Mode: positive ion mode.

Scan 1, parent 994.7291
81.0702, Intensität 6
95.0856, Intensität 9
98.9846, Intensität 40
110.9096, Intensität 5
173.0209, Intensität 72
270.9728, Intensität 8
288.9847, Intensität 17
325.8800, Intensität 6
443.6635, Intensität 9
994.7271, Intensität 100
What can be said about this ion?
Fragments with one fitting formula: 95.0856 C7H11+, 81.0702 C6H9+. Formula: undetermined. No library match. Retention time: 1894 s.

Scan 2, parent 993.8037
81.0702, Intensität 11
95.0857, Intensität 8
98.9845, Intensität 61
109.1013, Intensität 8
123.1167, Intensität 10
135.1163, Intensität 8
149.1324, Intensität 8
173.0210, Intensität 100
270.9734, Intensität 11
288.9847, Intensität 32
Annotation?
Fragments with one fitting formula: 109.1013 C8H13+, 95.0857 C7H11+, 81.0702 C6H9+. Formula: undetermined. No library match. Retention time: 1894 s.

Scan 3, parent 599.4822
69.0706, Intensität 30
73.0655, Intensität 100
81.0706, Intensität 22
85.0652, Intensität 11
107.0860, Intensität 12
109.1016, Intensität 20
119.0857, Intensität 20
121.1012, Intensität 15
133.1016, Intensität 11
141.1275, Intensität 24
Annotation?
Best ion formula, uncertain: C42H63O2+. Confidence 0.54. Retention time: 1899 s.
Chance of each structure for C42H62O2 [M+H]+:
  0.06 3,4-Dihydrospirilloxanthin, COC(C)(C)CC=CC(C)=CC=CC(C)=CC=CC(C)=CC=CC=C(C)C=CC=C(C)C=CC=C(C)CCCC(C)(C)OC
  0.05 COC(C)(C)C1CCC(C)(OC)C1C=CC(C)=CC=CC(C)=CC=CC=C(C)C=CC=C(C)C=CC=C(C)CCC=C(C)C
  0.89 not listed
Fragment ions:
  69.0706 C5H9+
  73.0655 C4H9O+
  81.0706 C6H9+
  85.0652 C5H9O+
  107.0860 C8H11+
  109.1016 C8H13+
  119.0857 C9H11+
  121.1012 C9H13+
  133.1016 C10H13+
  141.1275 C9H17O+

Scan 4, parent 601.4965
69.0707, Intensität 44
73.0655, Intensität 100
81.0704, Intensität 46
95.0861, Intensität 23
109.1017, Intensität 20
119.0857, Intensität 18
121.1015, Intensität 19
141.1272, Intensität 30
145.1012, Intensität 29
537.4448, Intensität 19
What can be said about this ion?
Fragments with one fitting formula: 121.1015 C9H13+, 119.0857 C9H11+, 109.1017 C8H13+, 95.0861 C7H11+, 81.0704 C6H9+, 73.0655 C4H9O+, 69.0707 C5H9+. Formula: undetermined. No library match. Retention time: 1899 s.

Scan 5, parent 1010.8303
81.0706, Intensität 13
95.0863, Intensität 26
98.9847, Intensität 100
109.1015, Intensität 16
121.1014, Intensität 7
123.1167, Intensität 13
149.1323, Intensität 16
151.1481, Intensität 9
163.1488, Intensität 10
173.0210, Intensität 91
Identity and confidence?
Fragments with one fitting formula: 163.1488 C12H19+, 121.1014 C9H13+, 109.1015 C8H13+, 95.0863 C7H11+, 81.0706 C6H9+. Formula: undetermined. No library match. Retention time: 1896 s.

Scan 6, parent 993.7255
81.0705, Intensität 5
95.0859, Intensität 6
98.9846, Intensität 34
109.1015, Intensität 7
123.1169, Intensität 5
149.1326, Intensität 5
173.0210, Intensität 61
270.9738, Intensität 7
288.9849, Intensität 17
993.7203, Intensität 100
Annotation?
Fragments with one fitting formula: 149.1326 C11H17+, 123.1169 C9H15+, 109.1015 C8H13+, 95.0859 C7H11+, 81.0705 C6H9+. Formula: undetermined. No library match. Retention time: 1894 s.

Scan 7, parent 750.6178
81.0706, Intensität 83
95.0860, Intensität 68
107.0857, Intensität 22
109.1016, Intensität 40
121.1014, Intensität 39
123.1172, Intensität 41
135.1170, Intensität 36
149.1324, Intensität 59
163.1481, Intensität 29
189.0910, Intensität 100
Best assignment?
Ion C52H80NO2+, likely [M+NH4]+ of C52H76O2; structure open. Likely class: Prenol lipids. Confidence 0.76. Retention time: 1899 s.
Chance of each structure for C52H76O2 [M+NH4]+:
  0.11 Methylmenaquinone MMK-8(VIII-H2), CC(=CCCC(C)=CCCC(C)=CCCC(C)=CCC1=C(C)C(=O)c2c(C)cccc2C1=O)CCC=C(C)CCC=C(C)CCC=C(C)CCCC(C)C
  0.89 not listed
Fragment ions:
  81.0706 C6H9+
  95.0860 C7H11+
  107.0857 C8H11+
  109.1016 C8H13+
  121.1014 C9H13+
  123.1172 C9H15+
  135.1170 C10H15+
  149.1324 C11H17+
  163.1481 C12H19+
  189.0910 C12H13O2+

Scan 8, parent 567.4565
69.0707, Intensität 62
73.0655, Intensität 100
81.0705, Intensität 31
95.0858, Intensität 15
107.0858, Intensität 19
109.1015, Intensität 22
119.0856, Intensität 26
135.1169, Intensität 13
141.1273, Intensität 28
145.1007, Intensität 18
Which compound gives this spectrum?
Best ion formula, uncertain: C41H59O+. Confidence 0.57. Retention time: 1897 s.
Chance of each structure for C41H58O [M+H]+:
  0.17 COC(C)(C)CCCC(C)=CC=CC(C)=CC=CC(C)=CC=CC=C(C)C=CC=C(C)C=CC=C(C)C=CC=C(C)C
  0.83 not listed
Fragment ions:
  69.0707 C5H9+
  73.0655 C4H9O+
  81.0705 C6H9+
  95.0858 C7H11+
  107.0858 C8H11+
  109.1015 C8H13+
  119.0856 C9H11+
  135.1169 C10H15+
  141.1273 C9H17O+

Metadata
Sample origin: Natronolimnobius baerhuensis
Acquired on: Q Exactive
Strain: JCM 12253
Material: archaeal cells, intact polar lipids
Data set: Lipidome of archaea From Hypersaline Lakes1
